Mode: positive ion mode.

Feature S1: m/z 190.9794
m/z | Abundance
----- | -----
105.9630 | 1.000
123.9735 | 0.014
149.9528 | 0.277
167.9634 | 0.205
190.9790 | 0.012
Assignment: Reads as inorganic or metal-containing ion. Observed at 0.6 min.

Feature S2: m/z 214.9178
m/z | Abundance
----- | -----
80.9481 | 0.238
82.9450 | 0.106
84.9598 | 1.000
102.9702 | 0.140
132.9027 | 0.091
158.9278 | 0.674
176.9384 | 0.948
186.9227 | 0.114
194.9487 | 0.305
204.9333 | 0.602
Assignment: Reads as inorganic or metal-containing ion. Observed at 0.6 min.

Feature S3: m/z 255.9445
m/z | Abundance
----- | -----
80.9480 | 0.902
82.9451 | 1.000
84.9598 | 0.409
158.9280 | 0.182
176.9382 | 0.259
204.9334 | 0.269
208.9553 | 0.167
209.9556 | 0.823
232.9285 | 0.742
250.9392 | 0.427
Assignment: Reads as inorganic or metal-containing ion. Observed at 0.6 min.

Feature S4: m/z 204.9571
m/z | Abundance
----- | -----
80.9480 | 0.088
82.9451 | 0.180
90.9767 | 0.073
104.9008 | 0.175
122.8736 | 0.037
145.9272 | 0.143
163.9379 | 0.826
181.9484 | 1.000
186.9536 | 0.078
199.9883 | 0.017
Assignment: Reads as inorganic or metal-containing ion. Observed at 0.6 min.

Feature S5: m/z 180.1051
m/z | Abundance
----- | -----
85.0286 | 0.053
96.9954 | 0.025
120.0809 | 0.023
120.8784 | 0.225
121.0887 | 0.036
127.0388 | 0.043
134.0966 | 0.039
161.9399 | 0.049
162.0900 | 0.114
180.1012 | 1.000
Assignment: Unknown. Observed at 0.6 min.

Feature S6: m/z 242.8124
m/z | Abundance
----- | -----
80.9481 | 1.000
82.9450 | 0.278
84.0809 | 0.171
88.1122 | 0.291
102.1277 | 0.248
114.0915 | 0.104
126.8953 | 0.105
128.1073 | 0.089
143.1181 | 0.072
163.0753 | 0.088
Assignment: No confident match or formula. Observed at 0.7 min.

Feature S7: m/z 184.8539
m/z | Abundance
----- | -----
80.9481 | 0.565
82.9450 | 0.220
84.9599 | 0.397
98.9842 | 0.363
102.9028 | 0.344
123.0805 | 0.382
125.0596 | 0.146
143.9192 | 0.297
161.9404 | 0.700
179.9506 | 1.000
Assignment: Unknown. Observed at 0.7 min.

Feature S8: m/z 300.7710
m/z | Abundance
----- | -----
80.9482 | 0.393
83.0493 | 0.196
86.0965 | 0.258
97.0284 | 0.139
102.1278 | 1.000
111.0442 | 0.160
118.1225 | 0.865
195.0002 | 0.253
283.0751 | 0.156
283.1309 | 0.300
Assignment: Small ions: 97.0284 C5H5O2+, 86.0965 C5H12N+, 83.0493 C5H7O+. Often a marker: 86.0965 (leucine or isoleucine immonium); isomers are possible. Observed at 0.7 min.

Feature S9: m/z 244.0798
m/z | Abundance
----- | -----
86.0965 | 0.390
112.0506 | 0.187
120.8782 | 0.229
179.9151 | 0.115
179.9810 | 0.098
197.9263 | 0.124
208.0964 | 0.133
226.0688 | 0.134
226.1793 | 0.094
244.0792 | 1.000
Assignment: Likely formula C8H15NO6 ([M+Na]+, ion C8H15NNaO6+). Observed at 0.7 min.

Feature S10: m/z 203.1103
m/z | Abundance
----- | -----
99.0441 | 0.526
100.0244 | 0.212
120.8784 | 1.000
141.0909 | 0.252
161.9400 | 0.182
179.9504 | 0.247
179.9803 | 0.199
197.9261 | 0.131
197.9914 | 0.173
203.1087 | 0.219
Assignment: Tentative composition C10H19O2S+. The call may need more than this one scan. Some main peaks are unassigned, so the spectrum may be mixed. Observed at 0.7 min.

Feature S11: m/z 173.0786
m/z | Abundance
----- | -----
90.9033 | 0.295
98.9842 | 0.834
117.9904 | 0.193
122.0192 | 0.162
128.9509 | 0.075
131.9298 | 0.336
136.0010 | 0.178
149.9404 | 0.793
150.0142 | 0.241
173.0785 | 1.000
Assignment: Tentative composition C6H14NaO4+. The call may need more than this one scan. Some main peaks are unassigned, so the spectrum may be mixed. Observed at 0.7 min.

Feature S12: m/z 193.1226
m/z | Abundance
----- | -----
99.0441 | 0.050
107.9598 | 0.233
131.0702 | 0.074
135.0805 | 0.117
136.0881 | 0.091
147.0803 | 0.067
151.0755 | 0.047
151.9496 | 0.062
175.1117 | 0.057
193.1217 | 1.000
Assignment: The ion is C12H17O2+. Observed at 0.7 min.

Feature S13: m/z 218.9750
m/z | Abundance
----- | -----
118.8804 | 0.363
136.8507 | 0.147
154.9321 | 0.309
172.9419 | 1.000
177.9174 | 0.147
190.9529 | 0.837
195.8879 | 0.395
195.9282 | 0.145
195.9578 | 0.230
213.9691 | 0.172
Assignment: Reads as inorganic or metal-containing ion. Observed at 0.8 min.

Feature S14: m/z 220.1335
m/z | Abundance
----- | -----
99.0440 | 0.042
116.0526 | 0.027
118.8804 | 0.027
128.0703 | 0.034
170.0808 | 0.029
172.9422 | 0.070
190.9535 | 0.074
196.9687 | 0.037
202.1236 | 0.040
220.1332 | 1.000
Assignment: Tentative composition C13H18NO2+. Observed at 0.8 min.

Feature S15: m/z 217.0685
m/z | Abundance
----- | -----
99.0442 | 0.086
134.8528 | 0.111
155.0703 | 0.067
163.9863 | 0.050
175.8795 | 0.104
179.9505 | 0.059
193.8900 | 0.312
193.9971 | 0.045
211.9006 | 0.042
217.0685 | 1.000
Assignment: The ion is C7H14NaO6+. Another ion of the same compound would help confirm this. Observed at 0.8 min.

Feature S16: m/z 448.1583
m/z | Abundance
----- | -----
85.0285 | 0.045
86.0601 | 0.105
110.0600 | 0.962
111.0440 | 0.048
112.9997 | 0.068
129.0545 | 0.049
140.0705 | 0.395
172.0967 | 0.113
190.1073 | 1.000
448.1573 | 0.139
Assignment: Candidate ion formulas, none certain: C26H26NO4S+ 0.57; C20H27NNaO9+ 0.10; C15H31NO12P+ 0.09. Top candidate: [M+H]+ of C26H25NO4S. If C26H26NO4S+: assigned ions: 190.1073 C8H16NO4+, 172.0967 C8H14NO3+, 140.0705 C7H10NO2+, 129.0545 C6H9O3+, 111.0440 C6H7O2+, 110.0600 C6H8NO+, 86.0601 C4H8NO+, 85.0285 C4H5O2+. Observed at 0.9 min.

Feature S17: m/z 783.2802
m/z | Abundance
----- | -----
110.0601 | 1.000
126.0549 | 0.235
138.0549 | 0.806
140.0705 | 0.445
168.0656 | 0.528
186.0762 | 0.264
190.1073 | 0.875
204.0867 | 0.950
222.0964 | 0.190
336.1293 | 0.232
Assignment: Small ions: 168.0656 C8H10NO3+, 140.0705 C7H10NO2+, 138.0549 C7H8NO2+, 126.0549 C6H8NO2+, 110.0601 C6H8NO+. Observed at 0.9 min.

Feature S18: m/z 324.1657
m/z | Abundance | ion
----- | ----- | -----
87.0442 | 0.200 | C4H7O2+
98.0601 | 0.186 | C5H8NO+
112.0506 | 0.335 | 
121.0284 | 0.136 | C7H5O2+
130.0863 | 0.578 | C6H12NO2+
160.0970 | 0.197 | C7H14NO3+
288.1446 | 0.182 | C13H22NO6+ (loss of 2 H2O)
292.1390 | 0.346 | C12H22NO7+ (loss of CH4O)
306.1547 | 0.851 | C13H24NO7+ (loss of H2O)
324.1637 | 1.000 | C13H26NO8+ (precursor)
Assignment: The ion is C13H26NO8+. Likely class: Organooxygen compounds. A better scan would help confirm this. Observed at 0.9 min.

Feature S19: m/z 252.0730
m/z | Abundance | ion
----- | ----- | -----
127.0391 | 0.057 | C6H7O3+
136.0618 | 0.333 | C5H6N5+ protonated adenine
148.0618 | 0.041 | C6H6N5+
162.0775 | 0.577 | C7H8N5+ (loss of C2H2O4)
188.0567 | 0.176 | C8H6N5O+ (loss of CH2O2 + H2O)
192.0515 | 0.302 | C7H6N5O2+ (loss of C2H4O2)
206.0671 | 0.189 | C8H8N5O2+ (loss of CH2O2)
234.0613 | 0.181 | C9H8N5O3+ (loss of H2O)
234.1122 | 0.027 | 
252.0722 | 1.000 | C9H10N5O4+ (precursor)
Assignment: Likely 2-(9H-purin-6-ylamino)butanedioic acid, O=C(O)CC(Nc1ncnc2[nH]cnc12)C(=O)O (C9H9N5O4, [M+H]+). Likely class: Carboxylic acids and derivatives. Observed at 0.9 min.
Candidates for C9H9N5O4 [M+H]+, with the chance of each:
2-(9H-purin-6-ylamino)butanedioic acid, O=C(O)CC(Nc1ncnc2[nH]cnc12)C(=O)O 0.70
other 0.30

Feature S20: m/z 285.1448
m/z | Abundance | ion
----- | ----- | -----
197.0920 | 0.125 | C9H13N2O3+ (loss of C4H8O2)
224.1154 | 0.034 | C11H16N2O3+•
225.1233 | 0.043 | C11H17N2O3+ (loss of C2H4O2)
226.1301 | 0.036 | 
239.1027 | 0.085 | C11H15N2O4+ (loss of C2H6O)
239.1387 | 0.052 | C12H19N2O3+ (loss of CH2O2)
241.0820 | 0.027 | C10H13N2O5+ (loss of C3H8)
252.1104 | 0.076 | C12H16N2O4+•
270.1211 | 0.127 | C12H18N2O5+•
285.1446 | 1.000 | C13H21N2O5+ (precursor)
Assignment: Likely Palythene, CC=CNC1=C(OC)C(=NCC(=O)O)CC(O)(CO)C1 (C13H20N2O5, [M+H]+). Likely class: Carboxylic acids and derivatives. Observed at 1.0 min.
Candidates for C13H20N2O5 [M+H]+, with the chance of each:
Palythene, CC=CNC1=C(OC)C(=NCC(=O)O)CC(O)(CO)C1 0.74
other 0.26

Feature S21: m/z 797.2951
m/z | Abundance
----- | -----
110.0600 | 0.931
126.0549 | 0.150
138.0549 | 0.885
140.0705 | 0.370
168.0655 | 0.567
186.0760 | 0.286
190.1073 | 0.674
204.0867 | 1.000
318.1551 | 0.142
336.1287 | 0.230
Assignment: Small ions: 168.0655 C8H10NO3+, 140.0705 C7H10NO2+, 138.0549 C7H8NO2+, 126.0549 C6H8NO2+, 110.0600 C6H8NO+. Observed at 1.0 min.

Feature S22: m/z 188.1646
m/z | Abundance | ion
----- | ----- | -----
84.0445 | 0.769 | C4H6NO+
85.0285 | 0.328 | C4H5O2+
86.0965 | 0.352 | C5H12N+
111.0441 | 0.438 | 
112.1121 | 0.782 | C7H14N+ (loss of C3H8O2)
115.0753 | 0.373 | C6H11O2+ (loss of C4H11N)
126.0550 | 0.541 | 
128.0706 | 0.874 | 
170.1539 | 0.294 | C10H20NO+ (loss of H2O)
188.1644 | 1.000 | C10H22NO2+ (precursor)
Assignment: Likely formula C10H21NO2 ([M+H]+, ion C10H22NO2+). Observed at 1.0 min.

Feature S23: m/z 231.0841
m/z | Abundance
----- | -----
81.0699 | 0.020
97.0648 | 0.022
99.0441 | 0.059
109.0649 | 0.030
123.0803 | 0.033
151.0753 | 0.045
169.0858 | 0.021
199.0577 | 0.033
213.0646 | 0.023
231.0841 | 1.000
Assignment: Losses from the precursor: CH4O to 199.0577. Small ions: 81.0699 C6H9+. Observed at 1.0 min.

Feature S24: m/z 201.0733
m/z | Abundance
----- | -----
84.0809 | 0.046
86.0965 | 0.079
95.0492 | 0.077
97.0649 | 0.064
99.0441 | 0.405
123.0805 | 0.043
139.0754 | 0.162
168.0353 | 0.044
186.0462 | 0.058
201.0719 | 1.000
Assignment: No annotation. Observed at 1.0 min.

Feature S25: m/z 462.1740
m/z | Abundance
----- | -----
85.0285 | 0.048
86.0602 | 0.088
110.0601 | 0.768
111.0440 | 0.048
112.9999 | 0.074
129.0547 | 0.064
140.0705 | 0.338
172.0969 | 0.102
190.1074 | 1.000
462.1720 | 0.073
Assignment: Small ions: 172.0969 C8H14NO3+, 140.0705 C7H10NO2+, 129.0547 C6H9O3+, 110.0601 C6H8NO+, 86.0602 C4H8NO+. Candidate ion formulas, none certain: C21H29NNaO9+ 0.31. Observed at 1.0 min.

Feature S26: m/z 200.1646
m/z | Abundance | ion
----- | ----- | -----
86.0965 | 1.000 | C5H12N+
122.0965 | 0.023 | 
128.9506 | 0.037 | 
140.1070 | 0.022 | 
141.0479 | 0.109 | 
142.0863 | 0.023 | 
142.1226 | 0.021 | 
168.1018 | 0.027 | 
182.1171 | 0.041 | 
200.1643 | 0.285 | C11H22NO2+ (precursor)
Assignment: Likely formula C11H21NO2 ([M+H]+, ion C11H22NO2+). Observed at 1.1 min.

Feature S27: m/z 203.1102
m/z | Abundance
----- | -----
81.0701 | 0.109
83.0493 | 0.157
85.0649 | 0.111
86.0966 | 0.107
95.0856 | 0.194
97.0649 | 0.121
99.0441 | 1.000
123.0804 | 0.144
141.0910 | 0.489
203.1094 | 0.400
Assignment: Small ions: 141.0910 C8H13O2+, 99.0441 C5H7O2+, 97.0649 C6H9O+, 95.0856 C7H11+, 85.0649 C5H9O+, 83.0493 C5H7O+, 81.0701 C6H9+. Observed at 1.1 min.

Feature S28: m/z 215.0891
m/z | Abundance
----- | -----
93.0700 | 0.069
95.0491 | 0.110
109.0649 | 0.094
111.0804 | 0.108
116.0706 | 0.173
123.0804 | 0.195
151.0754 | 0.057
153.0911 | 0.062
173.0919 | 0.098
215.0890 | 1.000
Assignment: Small ions: 173.0919 C7H13N2O3+. Observed at 1.2 min.

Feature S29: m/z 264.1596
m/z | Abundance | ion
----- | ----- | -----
99.0439 | 0.016 | C5H7O2+
111.0440 | 0.017 | C6H7O2+
144.0655 | 0.159 | C6H10NO3+
190.0708 | 0.018 | 
204.1017 | 0.015 | C12H14NO2+ (loss of C3H8O)
214.1078 | 0.014 | 
218.1177 | 0.029 | C13H16NO2+ (loss of C2H6O)
232.1171 | 0.017 | 
246.1109 | 0.040 | 
264.1595 | 1.000 | C15H22NO3+ (precursor)
Assignment: Tentative composition C15H22NO3+. Observed at 1.2 min.

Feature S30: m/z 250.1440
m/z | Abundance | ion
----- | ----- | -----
111.0440 | 0.033 | C6H7O2+
124.0758 | 0.065 | C7H10NO+
126.0550 | 0.042 | C6H8NO2+
138.0549 | 0.043 | C7H8NO2+
197.0808 | 0.028 | 
204.1016 | 0.045 | C12H14NO2+ (loss of C2H6O)
215.0918 | 0.024 | 
232.0964 | 0.068 | 
232.1335 | 0.061 | C14H18NO2+ (loss of H2O)
250.1428 | 1.000 | C14H20NO3+ (precursor)
Assignment: The ion is C14H20NO3+. Observed at 1.2 min.

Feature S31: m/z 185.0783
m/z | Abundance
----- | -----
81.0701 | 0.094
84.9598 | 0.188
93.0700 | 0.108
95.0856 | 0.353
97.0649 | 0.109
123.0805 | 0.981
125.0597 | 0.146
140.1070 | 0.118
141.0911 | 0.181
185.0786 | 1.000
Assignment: No annotation. Observed at 1.2 min.

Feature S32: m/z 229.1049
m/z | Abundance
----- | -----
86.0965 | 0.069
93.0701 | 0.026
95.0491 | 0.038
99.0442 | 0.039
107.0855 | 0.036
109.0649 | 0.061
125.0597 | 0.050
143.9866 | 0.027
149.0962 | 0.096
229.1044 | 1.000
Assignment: Small ions: 93.0701 C7H9+, 86.0965 C5H12N+. Often a marker: 86.0965 (leucine or isoleucine immonium); isomers are possible. Observed at 1.3 min.

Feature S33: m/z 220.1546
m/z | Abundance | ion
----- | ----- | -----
88.0759 | 0.603 | C4H10NO+
111.0441 | 0.313 | C6H7O2+
125.0598 | 0.312 | C7H9O2+ (loss of C3H13NO2)
126.0551 | 0.334 | 
128.0707 | 0.456 | 
132.1020 | 1.000 | C6H14NO2+ (loss of C4H8O2)
167.0704 | 0.515 | 
170.0813 | 0.469 | 
185.0811 | 0.454 | 
220.1514 | 0.592 | 
Assignment: Likely formula C10H21NO4 ([M+H]+, ion C10H22NO4+). Observed at 1.4 min.

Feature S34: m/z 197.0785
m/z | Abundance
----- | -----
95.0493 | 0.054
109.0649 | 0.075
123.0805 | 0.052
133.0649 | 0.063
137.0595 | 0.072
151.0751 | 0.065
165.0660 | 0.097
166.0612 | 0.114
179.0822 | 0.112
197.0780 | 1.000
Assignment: The ion is C8H14NaO4+. Another ion of the same compound would help confirm this. Observed at 1.5 min.

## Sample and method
Source given for the study: environmental samples
Acquired on: Q Exactive
Study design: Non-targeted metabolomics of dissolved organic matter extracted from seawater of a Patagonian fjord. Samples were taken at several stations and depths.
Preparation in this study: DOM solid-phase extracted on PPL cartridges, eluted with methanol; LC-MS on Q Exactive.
Sample metadata: material: seawater dissolved organic matter (PPL extract); setting: water depth 12 m; extract: PPL solid-phase extraction, methanol
Project: DOM - Patagonia Fjord
Keywords: DOM, non-targted metabolomics, Sea water, Patagonia
